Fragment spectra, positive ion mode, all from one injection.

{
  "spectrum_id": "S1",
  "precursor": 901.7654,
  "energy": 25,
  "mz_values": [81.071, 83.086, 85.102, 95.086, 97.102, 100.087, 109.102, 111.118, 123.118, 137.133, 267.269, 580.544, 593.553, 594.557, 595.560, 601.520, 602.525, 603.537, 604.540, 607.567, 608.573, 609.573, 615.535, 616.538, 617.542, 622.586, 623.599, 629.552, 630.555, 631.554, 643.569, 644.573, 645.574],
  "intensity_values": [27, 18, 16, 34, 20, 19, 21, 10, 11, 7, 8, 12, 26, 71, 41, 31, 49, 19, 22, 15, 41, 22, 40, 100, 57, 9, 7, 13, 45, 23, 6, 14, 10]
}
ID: Composition C55H106KO6+; not identified further. Another ion of the same compound would help confirm this. The spectrum may be mixed. Retention time: 17.7 min.

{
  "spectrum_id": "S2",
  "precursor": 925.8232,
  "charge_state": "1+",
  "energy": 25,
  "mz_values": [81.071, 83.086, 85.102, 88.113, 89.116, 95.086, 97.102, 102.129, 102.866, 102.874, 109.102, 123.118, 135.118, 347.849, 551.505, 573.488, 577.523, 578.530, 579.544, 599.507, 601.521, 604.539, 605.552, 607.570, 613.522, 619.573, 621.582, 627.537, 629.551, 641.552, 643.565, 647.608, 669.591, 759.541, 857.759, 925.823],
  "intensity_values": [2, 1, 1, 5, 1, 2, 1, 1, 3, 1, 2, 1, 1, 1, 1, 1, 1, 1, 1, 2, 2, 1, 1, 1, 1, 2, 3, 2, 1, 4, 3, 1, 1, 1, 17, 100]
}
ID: Best ion formula, uncertain: C58H110NaO6+. Another ion of the same compound would help confirm this. Retention time: 17.7 min.

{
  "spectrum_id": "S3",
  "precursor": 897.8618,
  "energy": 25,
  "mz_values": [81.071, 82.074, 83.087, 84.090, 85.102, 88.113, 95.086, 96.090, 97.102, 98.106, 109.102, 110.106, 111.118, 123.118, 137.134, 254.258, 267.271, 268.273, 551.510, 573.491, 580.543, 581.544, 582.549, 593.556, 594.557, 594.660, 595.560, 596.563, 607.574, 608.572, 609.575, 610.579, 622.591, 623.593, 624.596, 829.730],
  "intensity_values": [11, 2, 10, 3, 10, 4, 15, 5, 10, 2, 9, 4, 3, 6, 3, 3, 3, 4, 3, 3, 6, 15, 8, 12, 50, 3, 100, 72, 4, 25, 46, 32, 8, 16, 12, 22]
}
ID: Composition C55H113N2O6+; not identified further. Another ion of the same compound would help confirm this. Retention time: 17.7 min.

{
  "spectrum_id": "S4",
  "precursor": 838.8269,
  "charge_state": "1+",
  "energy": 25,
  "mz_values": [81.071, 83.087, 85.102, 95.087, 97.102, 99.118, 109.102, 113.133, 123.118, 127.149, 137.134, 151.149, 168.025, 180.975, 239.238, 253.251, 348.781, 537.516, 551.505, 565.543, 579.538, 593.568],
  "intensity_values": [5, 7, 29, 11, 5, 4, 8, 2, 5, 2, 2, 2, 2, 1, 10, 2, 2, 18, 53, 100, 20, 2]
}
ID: Best ion formula, uncertain: C53H108NO5+. Retention time: 17.7 min.

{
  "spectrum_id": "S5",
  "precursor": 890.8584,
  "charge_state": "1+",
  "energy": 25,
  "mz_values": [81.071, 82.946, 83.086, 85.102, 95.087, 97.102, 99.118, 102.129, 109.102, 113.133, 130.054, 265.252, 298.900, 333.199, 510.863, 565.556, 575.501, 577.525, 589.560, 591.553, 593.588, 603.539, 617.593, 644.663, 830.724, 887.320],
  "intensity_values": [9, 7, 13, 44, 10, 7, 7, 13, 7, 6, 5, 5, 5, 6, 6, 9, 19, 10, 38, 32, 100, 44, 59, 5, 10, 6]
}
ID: Composition C57H112NO5+; not identified further. Retention time: 17.8 min.

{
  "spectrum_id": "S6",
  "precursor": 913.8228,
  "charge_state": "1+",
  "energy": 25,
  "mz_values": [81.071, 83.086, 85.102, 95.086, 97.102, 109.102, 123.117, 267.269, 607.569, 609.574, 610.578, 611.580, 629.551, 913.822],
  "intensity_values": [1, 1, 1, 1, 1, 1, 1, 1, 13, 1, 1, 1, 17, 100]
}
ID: Best ion formula, uncertain: C57H110NaO6+. Retention time: 17.8 min.
Peaks: m/z 913.822 C57H110NaO6+ (precursor) | m/z 629.551 C39H74NaO4+ | m/z 611.580 C40H76NaO2+ | m/z 109.102 C8H13+ | m/z 97.102 C7H13+ | m/z 95.086 C7H11+ | m/z 85.102 C6H13+ | m/z 81.071 C6H9+

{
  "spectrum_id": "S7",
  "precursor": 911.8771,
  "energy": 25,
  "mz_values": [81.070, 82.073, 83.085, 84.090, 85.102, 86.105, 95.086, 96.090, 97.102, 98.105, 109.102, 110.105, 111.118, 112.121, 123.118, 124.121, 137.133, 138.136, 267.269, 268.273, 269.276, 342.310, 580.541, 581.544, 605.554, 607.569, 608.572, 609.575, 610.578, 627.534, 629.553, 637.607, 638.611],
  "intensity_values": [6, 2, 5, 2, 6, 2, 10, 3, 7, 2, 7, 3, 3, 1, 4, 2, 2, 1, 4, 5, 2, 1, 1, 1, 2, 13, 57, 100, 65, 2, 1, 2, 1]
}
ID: Composition C56H115N2O6+; not identified further. Another ion of the same compound would help confirm this. Retention time: 17.8 min.

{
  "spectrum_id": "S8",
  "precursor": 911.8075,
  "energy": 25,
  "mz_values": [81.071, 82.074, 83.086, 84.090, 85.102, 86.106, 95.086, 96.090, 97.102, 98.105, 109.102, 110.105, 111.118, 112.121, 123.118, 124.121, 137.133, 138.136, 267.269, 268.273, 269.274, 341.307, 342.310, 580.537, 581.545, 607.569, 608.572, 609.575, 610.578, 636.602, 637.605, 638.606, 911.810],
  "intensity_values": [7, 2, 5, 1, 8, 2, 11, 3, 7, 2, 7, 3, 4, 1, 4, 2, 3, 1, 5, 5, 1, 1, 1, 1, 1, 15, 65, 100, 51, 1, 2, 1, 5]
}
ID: Best ion formula, uncertain: C57H108NaO6+. A better scan would help confirm this. The spectrum may be mixed. Retention time: 17.8 min.

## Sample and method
Organism: Mus musculus
Instrument: Thermo Q Exactive Plus Orbitrap
Sample metadata: time: 16 weeks; genotype: wild type; material: liver; method: positive mode, reversed phase C18; treatment: high-fat diet; chromatography: Reversed phase; ACQUITY UPLC CSH C18 (100 x 2.1mm,1.7um)
Title: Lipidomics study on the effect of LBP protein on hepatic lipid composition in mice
